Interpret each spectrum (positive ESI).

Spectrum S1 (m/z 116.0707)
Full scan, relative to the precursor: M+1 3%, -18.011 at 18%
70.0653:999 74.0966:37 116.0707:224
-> Likely Proline, O=C(O)C1CCCN1 or a close isomer (C5H9NO2, [M+H]+). Likely class: Carboxylic acids and derivatives. Estimated probability 0.78. Eluted at 0.7 min. CE 30.
Ranked candidates for C5H9NO2 [M+H]+: 0.43 Proline, O=C(O)C1CCCN1; 0.03 2-(prop-1-enylamino)acetic acid, CC=CNCC(=O)O; 0.54 none of these
Peak formulas, by exact mass: 70.0653: C4H8N+ loss of CH2O2; 116.0707: C5H10NO2+ precursor

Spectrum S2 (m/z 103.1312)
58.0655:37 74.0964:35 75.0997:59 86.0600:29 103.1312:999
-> The ion is C6H16N+. What was isolated is the M+1 isotope of that ion. Eluted at 0.7 min. CE 30.

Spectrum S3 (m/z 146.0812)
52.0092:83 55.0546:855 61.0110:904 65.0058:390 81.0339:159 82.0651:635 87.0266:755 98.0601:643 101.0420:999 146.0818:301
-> The ion is C6H12NO3+. The spectrum may be mixed. Eluted at 0.7 min. CE 30.

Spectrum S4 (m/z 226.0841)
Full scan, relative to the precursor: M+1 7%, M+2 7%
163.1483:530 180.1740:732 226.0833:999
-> The ion is C9H17KNO3+. Another ion of the same compound would help confirm this. Eluted at 0.7 min. CE 30.

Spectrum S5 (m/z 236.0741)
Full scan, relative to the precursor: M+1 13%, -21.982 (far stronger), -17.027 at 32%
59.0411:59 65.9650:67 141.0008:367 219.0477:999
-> Tentative composition C12H14NO2S+. Estimated probability 0.62. Eluted at 0.6 min. CE 30.
Peak formulas, by exact mass: 141.0008: C6H5O2S+ loss of C6H9N; 219.0477: C12H11O2S+ loss of NH3

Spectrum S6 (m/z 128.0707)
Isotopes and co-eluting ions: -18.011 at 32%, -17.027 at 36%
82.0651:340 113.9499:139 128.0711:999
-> The ion is C6H10NO2+. This scan alone may not settle the call. Estimated probability 0.96. Eluted at 0.7 min. CE 30.
Peak formulas, by exact mass: 82.0651: C5H8N+ loss of CH2O2; 128.0711: C6H10NO2+ precursor

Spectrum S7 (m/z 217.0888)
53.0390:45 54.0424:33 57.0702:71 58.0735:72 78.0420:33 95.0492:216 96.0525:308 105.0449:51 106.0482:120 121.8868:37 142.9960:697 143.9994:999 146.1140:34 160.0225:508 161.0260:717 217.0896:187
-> Probably not a sample metabolite as such: magnesium adduct ion, MgC4H16N3O4Na+. Estimated probability 0.55. Eluted at 0.7 min. CE 30.

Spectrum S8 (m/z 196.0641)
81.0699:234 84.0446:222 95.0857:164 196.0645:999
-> [M+H]+ of C6H13NO4S, probably MES, O=S(=O)(O)CCN1CCOCC1. This scan alone may not settle the call. Estimated probability 0.88. The spectrum may be mixed. Eluted at 0.6 min. CE 30.
Ranked candidates for C6H13NO4S [M+H]+: 0.88 MES, O=S(=O)(O)CCN1CCOCC1; 0.12 none of these
Peak formulas, by exact mass: 81.0699: C6H9+; 84.0446: C4H6NO+; 196.0645: C6H14NO4S+ precursor

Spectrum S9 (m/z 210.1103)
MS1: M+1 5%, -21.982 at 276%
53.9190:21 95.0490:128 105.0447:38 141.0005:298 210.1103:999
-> The ion is C9H17NNaO3+. Another ion of the same compound would help confirm this. Eluted at 0.6 min. CE 30.

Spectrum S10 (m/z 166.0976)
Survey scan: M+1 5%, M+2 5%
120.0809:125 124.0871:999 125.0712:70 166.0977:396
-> Ion C8H12N3O+, likely [M+H]+ of C8H11N3O; structure open. Estimated probability 0.86. Eluted at 0.6 min. CE 30.
Peak formulas, by exact mass: 124.0871: C6H10N3+ loss of C2H2O; 125.0712: C6H9N2O+ loss of C2H3N; 166.0977: C8H12N3O+ precursor

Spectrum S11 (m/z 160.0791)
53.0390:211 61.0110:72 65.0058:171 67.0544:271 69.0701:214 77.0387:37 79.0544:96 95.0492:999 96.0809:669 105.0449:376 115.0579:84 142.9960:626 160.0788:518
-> [M+H]+ of C7H13NOS; a weak lead is 6-methylsulfinylhexanenitrile, C[S+]([O-])CCCCCC#N or something close to it. Estimated probability 0.51. Eluted at 0.7 min. CE 30.
Ranked candidates for C7H13NOS [M+H]+: 0.37 6-methylsulfinylhexanenitrile, C[S+]([O-])CCCCCC#N; 0.07 6-(methylthio)hexanenitrile oxide, CSCCCCCC#[N+][O-]; 0.56 none of these
Peak formulas, by exact mass: 53.0390: C4H5+; 61.0110: C2H5S+ loss of C5H9NO; 65.0058: CH5OS+ loss of C6H9N; 67.0544: C5H7+ loss of C2H7NOS; 69.0701: C5H9+ loss of C2H5NOS; 79.0544: C6H7+ loss of CH7NOS; 95.0492: C6H7O+ loss of CH7NS; 96.0809: C6H10N+ loss of CH4OS; 115.0579: C6H11S+ loss of CH3NO; 160.0788: C7H14NOS+ precursor

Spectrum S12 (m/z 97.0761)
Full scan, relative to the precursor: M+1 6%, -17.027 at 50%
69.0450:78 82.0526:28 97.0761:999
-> Ion C5H9N2+, likely [M+H]+ of C5H8N2; structure open. Estimated probability 0.84. Eluted at 0.7 min. CE 30.
Ranked candidates for C5H8N2 [M+H]+: 0.18 2-ethyl-1H-imidazole, CCc1ncc[nH]1; 0.05 1-ethylimidazole, CCn1ccnc1; 0.04 5-ethyl-1H-imidazole, CCc1cnc[nH]1; 0.73 none of these
Peak formulas, by exact mass: 69.0450: C3H5N2+ loss of C2H4; 97.0761: C5H9N2+ precursor

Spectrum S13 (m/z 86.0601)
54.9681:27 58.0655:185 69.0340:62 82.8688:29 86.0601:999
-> Ion C4H8NO+, likely [M+H]+ of C4H7NO; structure open. Estimated probability 0.74. Eluted at 0.6 min. CE 30.
Ranked candidates: 0.17 Methacrylamide, C=C(C)C(N)=O as [M+H]+; 0.06 2-Pyrrolidinone, OC1=NCCC1 as [M+H]+; 0.06 3-iminobutan-2-one, CC(=N)C(C)=O as [M+H]+; 0.03 gamma-Aminobutyric acid, NCCCC(=O)O as [M+H-H2O]+; 0.68 none of these
Peak formulas, by exact mass: 58.0655: C3H8N+ loss of CO; 69.0340: C4H5O+ loss of NH3; 86.0601: C4H8NO+ precursor

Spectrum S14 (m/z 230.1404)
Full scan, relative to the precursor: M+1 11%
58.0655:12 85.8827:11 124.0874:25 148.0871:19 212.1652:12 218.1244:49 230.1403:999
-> Tentative composition C12H16N5+. This scan alone may not settle the call. Eluted at 0.6 min. CE 30.

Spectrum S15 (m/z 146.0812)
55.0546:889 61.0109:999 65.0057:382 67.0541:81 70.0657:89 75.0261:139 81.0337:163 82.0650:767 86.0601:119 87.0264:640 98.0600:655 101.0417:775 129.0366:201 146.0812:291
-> The ion is C6H12NO3+. The spectrum may be mixed. Eluted at 0.6 min. CE 30.

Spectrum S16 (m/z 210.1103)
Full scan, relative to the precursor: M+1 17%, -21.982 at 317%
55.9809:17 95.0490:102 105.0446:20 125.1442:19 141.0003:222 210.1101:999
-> The ion is C9H17NNaO3+. Another ion of the same compound would help confirm this. Eluted at 0.7 min. CE 30.

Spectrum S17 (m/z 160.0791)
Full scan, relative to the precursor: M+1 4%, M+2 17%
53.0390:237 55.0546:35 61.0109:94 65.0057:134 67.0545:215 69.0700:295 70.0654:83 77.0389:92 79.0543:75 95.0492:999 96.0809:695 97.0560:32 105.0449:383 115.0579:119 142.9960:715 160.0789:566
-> [M+H]+ of C7H13NOS; a weak lead is 6-methylsulfinylhexanenitrile, C[S+]([O-])CCCCCC#N or something close to it. Estimated probability 0.51. Eluted at 0.6 min. CE 30.
Ranked candidates for C7H13NOS [M+H]+: 0.37 6-methylsulfinylhexanenitrile, C[S+]([O-])CCCCCC#N; 0.07 6-(methylthio)hexanenitrile oxide, CSCCCCCC#[N+][O-]; 0.56 none of these
Peak formulas, by exact mass: 53.0390: C4H5+; 61.0109: C2H5S+ loss of C5H9NO; 65.0057: CH5OS+ loss of C6H9N; 67.0545: C5H7+ loss of C2H7NOS; 69.0700: C5H9+ loss of C2H5NOS; 70.0654: C4H8N+ loss of C3H6OS; 77.0389: C6H5+ loss of CH9NOS; 79.0543: C6H7+ loss of CH7NOS; 95.0492: C6H7O+ loss of CH7NS; 96.0809: C6H10N+ loss of CH4OS; 115.0579: C6H11S+ loss of CH3NO; 160.0789: C7H14NOS+ precursor

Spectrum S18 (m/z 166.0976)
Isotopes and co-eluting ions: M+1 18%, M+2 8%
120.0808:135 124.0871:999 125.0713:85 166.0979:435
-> Ion C8H12N3O+, likely [M+H]+ of C8H11N3O; structure open. Estimated probability 0.86. Eluted at 0.7 min. CE 30.
Peak formulas, by exact mass: 124.0871: C6H10N3+ loss of C2H2O; 125.0713: C6H9N2O+ loss of C2H3N; 166.0979: C8H12N3O+ precursor

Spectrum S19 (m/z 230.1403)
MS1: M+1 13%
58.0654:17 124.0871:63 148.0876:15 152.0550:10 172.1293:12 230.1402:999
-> Tentative composition C12H16N5+. Estimated probability 0.77. Eluted at 0.7 min. CE 30.
Peak formulas, by exact mass: 58.0654: C3H8N+; 124.0871: C6H10N3+; 148.0876: C8H10N3+ loss of C4H6N2; 230.1402: C12H16N5+ precursor

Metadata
Source: Arabidopsis thaliana
Mass spectrometer: Thermo Q Exactive HF hybrid Orbitrap
Material: plant tissue
Method: HILIC amide, positive mode
Study: Arabidopsis Nit1 knockout metabolomics
